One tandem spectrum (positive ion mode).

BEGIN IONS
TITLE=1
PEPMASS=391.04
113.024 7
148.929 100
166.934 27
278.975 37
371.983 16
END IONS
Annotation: Reads as inorganic or metal-containing ion. Confidence 0.65. RT = 3023 s

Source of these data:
Species named by the depositors: Uncultured marine microbial community
Mass spectrometer: LTQ
Extract: intact polar lipids
Method: positive ionization, LTQ
Material: marine particulate organic matter
Setting: water column depth 140 m
Dataset: Intact Polar Lipids from Marine Particulate Org Surface
